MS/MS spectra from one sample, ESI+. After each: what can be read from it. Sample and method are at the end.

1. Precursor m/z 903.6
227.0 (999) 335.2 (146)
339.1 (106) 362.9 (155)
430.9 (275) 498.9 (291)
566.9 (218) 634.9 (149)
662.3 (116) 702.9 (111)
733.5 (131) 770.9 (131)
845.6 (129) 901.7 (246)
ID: Tentative composition C55H75N4O7+. This scan alone may not settle the call. Retention time: 12.2 min.

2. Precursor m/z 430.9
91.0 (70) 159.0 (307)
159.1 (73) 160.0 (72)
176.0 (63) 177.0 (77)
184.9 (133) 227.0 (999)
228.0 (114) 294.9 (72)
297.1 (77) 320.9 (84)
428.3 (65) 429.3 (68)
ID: Reads as inorganic or metal-containing ion. Retention time: 11.3 min.

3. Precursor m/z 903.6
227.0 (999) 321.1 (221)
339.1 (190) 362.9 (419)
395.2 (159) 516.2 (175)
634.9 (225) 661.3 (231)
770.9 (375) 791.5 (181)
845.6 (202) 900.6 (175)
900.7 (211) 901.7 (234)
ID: Tentative composition C55H75N4O7+. This scan alone may not settle the call. Retention time: 12.3 min.

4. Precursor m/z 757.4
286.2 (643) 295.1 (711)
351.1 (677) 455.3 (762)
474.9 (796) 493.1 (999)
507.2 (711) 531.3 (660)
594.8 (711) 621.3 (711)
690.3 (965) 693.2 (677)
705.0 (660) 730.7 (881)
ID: Tentative composition C44H62NaO9+. This ion alone may not settle the call. Retention time: 5.1 min.

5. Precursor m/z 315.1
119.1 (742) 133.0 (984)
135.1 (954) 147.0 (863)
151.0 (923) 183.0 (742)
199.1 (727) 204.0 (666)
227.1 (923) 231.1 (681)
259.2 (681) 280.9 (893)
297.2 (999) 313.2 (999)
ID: Tentative composition C18H25ClNaO+. This ion alone may not settle the call. Retention time: 6.8 min.

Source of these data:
Sample origin: Cyanobacteria
Mass spectrometer: maXis
Preparation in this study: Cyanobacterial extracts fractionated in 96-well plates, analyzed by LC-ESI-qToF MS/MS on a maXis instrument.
Run details: method: LC-ESI-qToF MS/MS, maXis
Study: Cyanobacteria
